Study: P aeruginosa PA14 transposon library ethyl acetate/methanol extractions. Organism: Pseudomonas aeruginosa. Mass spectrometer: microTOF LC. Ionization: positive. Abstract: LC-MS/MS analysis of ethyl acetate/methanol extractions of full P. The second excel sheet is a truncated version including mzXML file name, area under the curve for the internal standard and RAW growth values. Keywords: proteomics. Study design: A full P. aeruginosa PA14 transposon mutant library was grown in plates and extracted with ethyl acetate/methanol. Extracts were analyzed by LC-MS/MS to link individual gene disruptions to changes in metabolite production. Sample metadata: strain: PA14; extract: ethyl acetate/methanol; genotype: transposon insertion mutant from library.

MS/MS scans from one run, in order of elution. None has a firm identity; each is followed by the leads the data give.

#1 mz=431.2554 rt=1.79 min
m/z=70.067, I=285 | m/z=86.099, I=62 | m/z=112.049, I=78 <C4H6N3O+> |
m/z=118.064, I=50 <C8H8N+> | m/z=125.105, I=59 | m/z=128.067, I=64 |
m/z=142.118, I=62 | m/z=146.062, I=185 | m/z=151.105, I=50 |
m/z=160.054, I=57 | m/z=169.134, I=59 <C9H17N2O+> | m/z=171.115, I=116 <C8H15N2O2+> |
m/z=182.084, I=52 | m/z=183.117, I=62 <C14H15+> | m/z=187.141, I=185 |
m/z=188.071, I=428 <C11H10NO2+> | m/z=189.072, I=116 | m/z=199.106, I=97 |
m/z=205.095, I=174 | m/z=207.067, I=55 | m/z=213.113, I=55 |
m/z=217.117, I=999 <C9H17N2O4+> | m/z=218.116, I=78 | m/z=244.133, I=88 |
m/z=300.156, I=64 | m/z=318.166, I=53 | m/z=332.149, I=90 |
m/z=351.210, I=55 <C15H31N2O7+ (C4H4N2 lost)>
-> Likely formula C19H34N4O7 ([M+H]+, ion C19H35N4O7+). This scan alone may not settle the call. (p = 0.73)

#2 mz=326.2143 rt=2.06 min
m/z=70.065, I=118 <C4H8N+> | m/z=84.081, I=42 <C5H10N+> | m/z=86.099, I=114 |
m/z=88.047, I=44 | m/z=98.061, I=42 <C5H8NO+> | m/z=114.089, I=37 |
m/z=116.073, I=174 | m/z=130.043, I=46 | m/z=143.081, I=59 |
m/z=146.062, I=38 | m/z=163.084, I=41 | m/z=172.039, I=49 <C10H6NO2+> |
m/z=180.051, I=65 | m/z=183.083, I=36 | m/z=183.146, I=54 |
m/z=184.154, I=69 | m/z=190.030, I=122 | m/z=192.117, I=38 |
m/z=208.113, I=37 | m/z=213.126, I=999 <C15H17O+> | m/z=214.124, I=90 <C14H16NO+> |
m/z=220.101, I=46 | m/z=229.154, I=91 | m/z=231.067, I=38 |
m/z=243.151, I=42 | m/z=270.107, I=45 | m/z=279.116, I=36 |
m/z=283.016, I=36
-> Ion formula probably C21H28NO2+. This scan alone may not settle the call. (p = 0.71)

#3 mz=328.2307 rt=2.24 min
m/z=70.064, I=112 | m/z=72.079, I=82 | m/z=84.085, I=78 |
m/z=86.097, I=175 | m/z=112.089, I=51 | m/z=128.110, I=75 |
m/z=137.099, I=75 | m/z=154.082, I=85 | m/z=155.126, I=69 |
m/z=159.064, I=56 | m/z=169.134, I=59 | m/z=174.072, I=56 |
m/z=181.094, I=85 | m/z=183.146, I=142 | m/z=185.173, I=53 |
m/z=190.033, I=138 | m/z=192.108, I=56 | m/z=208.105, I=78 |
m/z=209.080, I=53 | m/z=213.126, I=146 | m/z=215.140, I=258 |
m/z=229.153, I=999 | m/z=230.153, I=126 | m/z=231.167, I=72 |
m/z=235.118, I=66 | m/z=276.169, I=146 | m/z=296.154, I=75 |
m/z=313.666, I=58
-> Ion formula probably C14H34NO7+. The call may need more than this one scan.

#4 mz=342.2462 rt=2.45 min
m/z=70.067, I=133 | m/z=71.069, I=55 | m/z=80.016, I=64 |
m/z=86.099, I=77 | m/z=110.067, I=79 | m/z=116.074, I=67 |
m/z=120.081, I=31 | m/z=147.073, I=39 | m/z=155.094, I=42 |
m/z=169.926, I=50 | m/z=176.088, I=28 | m/z=182.101, I=36 |
m/z=183.143, I=39 | m/z=185.089, I=47 | m/z=186.044, I=31 |
m/z=209.020, I=35 | m/z=211.105, I=32 | m/z=218.138, I=32 |
m/z=221.123, I=45 | m/z=229.156, I=999 <C16H21O+> | m/z=230.157, I=134 |
m/z=231.167, I=36 | m/z=235.118, I=28 | m/z=246.132, I=38 |
m/z=266.131, I=35 | m/z=275.032, I=47 | m/z=293.174, I=31 |
m/z=316.064, I=29
-> Ion formula probably C22H32NO2+. This scan alone may not settle the call. (p = 0.64)

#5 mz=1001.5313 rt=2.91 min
m/z=156.088, I=75 <C5H10N5O+> | m/z=183.153, I=236 | m/z=230.114, I=871 |
m/z=231.119, I=86 | m/z=233.127, I=179 | m/z=240.174, I=72 <C17H22N+> |
m/z=245.129, I=85 | m/z=252.133, I=138 | m/z=261.122, I=157 |
m/z=262.130, I=94 | m/z=301.195, I=89 | m/z=337.225, I=999 |
m/z=338.228, I=215 | m/z=365.217, I=696 | m/z=366.221, I=93 |
m/z=423.223, I=77 | m/z=440.251, I=77 | m/z=484.293, I=125 |
m/z=505.246, I=122 | m/z=512.280, I=120 | m/z=528.281, I=103 |
m/z=562.271, I=86 | m/z=581.339, I=105 | m/z=594.319, I=615 |
m/z=595.336, I=172 | m/z=659.315, I=90 | m/z=741.398, I=78 |
m/z=772.404, I=107
-> Ion formula probably C47H73N10O14+. The call may need more than this one scan. (p = 0.52).
Possible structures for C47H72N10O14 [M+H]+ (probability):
- CC(C)CC(NC(=O)C(NC(=O)C1CCCN1C(=O)C(CCC(=O)O)NC(=O)C(CCC(N)=O)NC(=O)C(N)Cc1ccc(O)cc1)C(C)C)C(=O)NCC(=O)N1CCCC1C(=O)NC(C(=O)O)C(C)C (19%)
- not listed (81%)

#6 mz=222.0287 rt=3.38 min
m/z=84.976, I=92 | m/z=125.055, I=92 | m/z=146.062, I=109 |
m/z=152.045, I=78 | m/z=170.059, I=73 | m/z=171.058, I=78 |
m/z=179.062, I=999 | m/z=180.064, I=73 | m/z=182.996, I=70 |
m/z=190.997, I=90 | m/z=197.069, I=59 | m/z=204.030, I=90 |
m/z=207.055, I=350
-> Likely calcium adduct ion: CaC9H12NOS+. (p = 0.74)

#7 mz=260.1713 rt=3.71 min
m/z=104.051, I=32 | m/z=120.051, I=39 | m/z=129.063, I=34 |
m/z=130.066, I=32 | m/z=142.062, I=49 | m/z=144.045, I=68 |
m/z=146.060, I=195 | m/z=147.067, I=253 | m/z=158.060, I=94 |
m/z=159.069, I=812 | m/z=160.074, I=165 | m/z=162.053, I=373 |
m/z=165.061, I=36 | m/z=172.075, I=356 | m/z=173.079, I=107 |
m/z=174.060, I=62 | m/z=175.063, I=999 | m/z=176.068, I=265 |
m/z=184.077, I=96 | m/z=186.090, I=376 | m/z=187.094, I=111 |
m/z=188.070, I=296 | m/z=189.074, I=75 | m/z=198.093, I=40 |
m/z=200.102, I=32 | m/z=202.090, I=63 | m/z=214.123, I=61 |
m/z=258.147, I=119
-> Likely calcium adduct ion: CaC15H26N+. (p = 0.82)

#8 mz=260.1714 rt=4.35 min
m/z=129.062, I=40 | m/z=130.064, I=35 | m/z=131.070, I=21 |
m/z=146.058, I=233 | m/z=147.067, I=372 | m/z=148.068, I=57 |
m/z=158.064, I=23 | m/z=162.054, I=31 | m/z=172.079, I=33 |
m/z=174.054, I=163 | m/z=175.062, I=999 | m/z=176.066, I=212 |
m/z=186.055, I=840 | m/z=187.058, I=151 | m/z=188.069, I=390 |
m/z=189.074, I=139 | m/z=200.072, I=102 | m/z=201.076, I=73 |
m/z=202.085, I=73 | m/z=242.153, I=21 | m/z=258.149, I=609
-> Likely calcium adduct ion: CaC15H26N+. This scan alone may not settle the call. (p = 0.74)
